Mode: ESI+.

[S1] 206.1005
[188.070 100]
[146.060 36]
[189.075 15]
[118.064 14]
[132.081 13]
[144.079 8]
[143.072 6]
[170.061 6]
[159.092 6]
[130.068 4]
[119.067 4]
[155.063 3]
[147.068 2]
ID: Low-mass fragments fit 132.081 C9H10N+, 118.064 C8H8N+. No formula scored well. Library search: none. tR 1.6 min.

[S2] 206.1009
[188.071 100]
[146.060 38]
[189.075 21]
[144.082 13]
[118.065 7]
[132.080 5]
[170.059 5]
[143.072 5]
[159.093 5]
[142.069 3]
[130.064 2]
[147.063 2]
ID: Likely Tryptophan, NC(Cc1c[nH]c2ccccc12)C(=O)O (C11H12N2O2, [M+H]+). Likely class: Indoles and derivatives. The selected precursor is its M+1 isotope peak. (p = 0.77). tR 1.6 min.

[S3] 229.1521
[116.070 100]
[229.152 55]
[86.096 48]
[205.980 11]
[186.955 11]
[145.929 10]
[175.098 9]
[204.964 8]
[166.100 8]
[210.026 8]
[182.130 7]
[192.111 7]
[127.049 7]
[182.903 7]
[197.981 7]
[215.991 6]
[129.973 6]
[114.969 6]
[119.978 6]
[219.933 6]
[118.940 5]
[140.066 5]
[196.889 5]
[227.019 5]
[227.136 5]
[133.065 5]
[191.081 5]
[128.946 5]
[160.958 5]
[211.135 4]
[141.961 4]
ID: Low-mass fragments fit 127.049 C5H7N2O2+, 86.096 C5H12N+. No formula scored well. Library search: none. tR 1.6 min.

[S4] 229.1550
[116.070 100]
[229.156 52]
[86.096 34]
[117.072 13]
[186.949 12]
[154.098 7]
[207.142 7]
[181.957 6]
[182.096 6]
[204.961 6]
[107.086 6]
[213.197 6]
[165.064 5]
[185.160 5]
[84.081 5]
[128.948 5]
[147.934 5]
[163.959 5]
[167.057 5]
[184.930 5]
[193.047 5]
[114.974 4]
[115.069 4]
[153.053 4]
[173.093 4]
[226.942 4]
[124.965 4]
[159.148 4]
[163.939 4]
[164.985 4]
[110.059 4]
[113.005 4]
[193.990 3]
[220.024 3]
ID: Low-mass fragments fit 116.070 C5H10NO2+, 107.086 C8H11+, 86.096 C5H12N+. Formula candidates: C11H21N2O3+, score 0.20. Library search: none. tR 1.7 min.

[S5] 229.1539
[229.153 100] C11H21N2O3+ (precursor)
[116.070 92] C5H10NO2+ loss of C6H11NO
[86.096 65] C5H12N+ loss of C6H9NO3
[186.954 18]
[204.966 10]
[198.131 10]
[191.896 10]
[182.951 10]
[185.040 9]
[181.951 9]
[163.938 8]
[128.951 8]
[128.924 7]
[163.960 7]
[213.154 7]
[136.074 6]
[158.998 6]
[212.036 6]
[100.047 6]
[114.091 6] C6H12NO+ loss of C5H9NO2
[117.068 6]
[213.059 6]
[118.949 6]
[141.954 5]
[142.007 5]
[201.160 5]
[210.175 5]
[187.102 5]
[204.996 5]
[119.948 5]
[214.099 5]
[222.899 5]
[156.092 4]
[189.932 4]
[124.965 4]
ID: Likely formula C11H20N2O3 ([M+H]+, ion C11H21N2O3+). Likely class: Carboxylic acids and derivatives. This scan alone may not settle the call. (p = 0.87). tR 1.7 min.

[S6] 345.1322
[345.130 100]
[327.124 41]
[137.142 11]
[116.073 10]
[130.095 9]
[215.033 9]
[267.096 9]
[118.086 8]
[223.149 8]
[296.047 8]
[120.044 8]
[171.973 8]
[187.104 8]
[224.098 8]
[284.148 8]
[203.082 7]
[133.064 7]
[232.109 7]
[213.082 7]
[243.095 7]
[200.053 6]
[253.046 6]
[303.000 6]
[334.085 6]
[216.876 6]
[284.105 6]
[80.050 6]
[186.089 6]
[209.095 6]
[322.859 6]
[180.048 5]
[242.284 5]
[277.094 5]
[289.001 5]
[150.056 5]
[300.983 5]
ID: Low-mass fragments fit 118.086 C5H12NO2+, 80.050 C5H6N+. No formula scored well. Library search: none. tR 1.7 min.

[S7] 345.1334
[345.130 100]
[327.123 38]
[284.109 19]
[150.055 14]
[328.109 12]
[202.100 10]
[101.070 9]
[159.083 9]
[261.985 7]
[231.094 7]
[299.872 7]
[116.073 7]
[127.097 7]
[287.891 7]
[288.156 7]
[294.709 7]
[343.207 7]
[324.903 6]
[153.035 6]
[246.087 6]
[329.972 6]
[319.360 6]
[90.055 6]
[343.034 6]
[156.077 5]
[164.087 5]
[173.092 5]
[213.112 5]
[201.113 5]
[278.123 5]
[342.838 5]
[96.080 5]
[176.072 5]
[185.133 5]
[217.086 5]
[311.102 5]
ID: Low-mass fragments fit 173.092 C7H13N2O3+, 127.097 C5H11N4+, 101.070 C4H9N2O+, 96.080 C6H10N+, 90.055 C3H8NO2+. No formula scored well. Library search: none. tR 1.7 min.

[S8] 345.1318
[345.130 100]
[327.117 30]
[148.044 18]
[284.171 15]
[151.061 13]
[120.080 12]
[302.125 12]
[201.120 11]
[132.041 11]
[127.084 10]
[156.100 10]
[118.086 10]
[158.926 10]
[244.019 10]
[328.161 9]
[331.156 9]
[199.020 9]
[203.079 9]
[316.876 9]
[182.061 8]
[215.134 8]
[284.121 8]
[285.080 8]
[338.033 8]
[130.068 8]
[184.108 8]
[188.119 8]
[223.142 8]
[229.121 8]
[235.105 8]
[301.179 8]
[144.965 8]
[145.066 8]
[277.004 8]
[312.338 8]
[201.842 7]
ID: Mass differences fit HNCO to 302.125. Low-mass fragments fit 118.086 C5H12NO2+. No formula scored well. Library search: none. tR 1.7 min.

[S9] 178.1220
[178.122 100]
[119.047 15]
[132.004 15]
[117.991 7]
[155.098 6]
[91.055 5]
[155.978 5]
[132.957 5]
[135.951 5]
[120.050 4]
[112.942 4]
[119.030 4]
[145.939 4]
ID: Ion formula C11H16NO+; adduct and structure open. This scan alone may not settle the call. tR 1.8 min.

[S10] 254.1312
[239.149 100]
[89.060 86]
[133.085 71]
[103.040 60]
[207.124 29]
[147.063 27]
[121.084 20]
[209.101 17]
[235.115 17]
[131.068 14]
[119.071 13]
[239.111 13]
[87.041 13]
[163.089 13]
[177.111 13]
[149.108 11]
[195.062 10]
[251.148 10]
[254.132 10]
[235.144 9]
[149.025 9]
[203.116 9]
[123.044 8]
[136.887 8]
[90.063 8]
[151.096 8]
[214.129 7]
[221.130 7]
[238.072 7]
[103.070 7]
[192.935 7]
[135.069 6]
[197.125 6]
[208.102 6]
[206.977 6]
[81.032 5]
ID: Probably not a sample metabolite as such: magnesium adduct ion, MgC8H21N3O3Na+. (p = 0.52). tR 1.8 min.

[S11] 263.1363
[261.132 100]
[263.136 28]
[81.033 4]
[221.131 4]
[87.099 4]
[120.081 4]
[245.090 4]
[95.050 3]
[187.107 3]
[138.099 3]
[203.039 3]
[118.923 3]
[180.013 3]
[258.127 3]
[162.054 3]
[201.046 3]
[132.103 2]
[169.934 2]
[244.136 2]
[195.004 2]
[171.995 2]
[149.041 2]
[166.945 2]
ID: Ion formula probably C12H20N2NaO3+. Another ion of the same compound would help confirm this. tR 1.8 min.

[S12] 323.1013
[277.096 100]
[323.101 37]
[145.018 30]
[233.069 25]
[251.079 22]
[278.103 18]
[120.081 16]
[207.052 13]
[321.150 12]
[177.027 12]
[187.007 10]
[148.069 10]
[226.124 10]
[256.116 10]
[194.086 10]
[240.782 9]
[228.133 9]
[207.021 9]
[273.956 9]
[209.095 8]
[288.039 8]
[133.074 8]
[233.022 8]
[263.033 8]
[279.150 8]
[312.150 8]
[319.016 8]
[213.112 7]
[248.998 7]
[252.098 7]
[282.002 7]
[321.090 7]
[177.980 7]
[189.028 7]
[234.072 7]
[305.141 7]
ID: Ion formula probably C18H15N2O4+. This scan alone may not settle the call. tR 1.8 min.

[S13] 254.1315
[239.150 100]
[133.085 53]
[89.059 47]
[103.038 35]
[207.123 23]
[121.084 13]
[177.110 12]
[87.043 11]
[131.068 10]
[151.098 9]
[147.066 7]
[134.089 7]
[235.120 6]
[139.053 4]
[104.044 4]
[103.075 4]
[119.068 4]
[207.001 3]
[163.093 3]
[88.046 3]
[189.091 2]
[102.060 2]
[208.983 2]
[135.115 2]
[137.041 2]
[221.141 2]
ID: No formula scored well. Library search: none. tR 1.8 min.

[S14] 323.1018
[277.095 100] C17H13N2O2+ loss of CH2O2
[207.055 24] C13H7N2O+ loss of C5H8O3
[295.105 22]
[233.068 19] C12H11NO4+•
[189.041 18] C10H7NO3+•
[301.007 14]
[323.099 12] C18H15N2O4+ (precursor)
[321.150 11]
[278.097 10]
[103.036 8]
[145.015 8]
[251.082 8]
[213.013 7]
[306.090 6]
[319.022 6]
[133.046 6]
[302.113 5]
[204.070 5]
[86.095 5]
[99.090 5]
[234.078 5]
[147.093 5]
[180.995 5]
[187.027 5]
[193.015 4]
[306.011 4]
[321.110 4]
[113.106 4]
[181.094 4]
[248.140 4]
[121.065 4] C8H9O+
[175.117 4]
[235.853 4]
[257.040 4]
[271.118 4]
[307.127 4]
ID: Ion formula probably C18H15N2O4+. (p = 0.59). tR 1.8 min.

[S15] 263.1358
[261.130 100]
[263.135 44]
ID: Ion formula probably C12H20N2NaO3+. Another ion of the same compound would help confirm this. tR 1.8 min.

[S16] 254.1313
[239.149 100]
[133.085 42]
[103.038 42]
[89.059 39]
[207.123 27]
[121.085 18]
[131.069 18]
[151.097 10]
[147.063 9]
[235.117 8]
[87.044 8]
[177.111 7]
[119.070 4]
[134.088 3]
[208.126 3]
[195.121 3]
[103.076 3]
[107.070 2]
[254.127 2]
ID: No formula scored well. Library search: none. tR 1.9 min.

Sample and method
Organism or sample type: Homo sapiens
Mass spectrometer: maXis impact HD
Extract: 90% ethanol-water
Material: stool (fecal swab)
Method: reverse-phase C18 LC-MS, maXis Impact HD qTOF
Title: American Gut Phase 1 - Metabolomics
MassIVE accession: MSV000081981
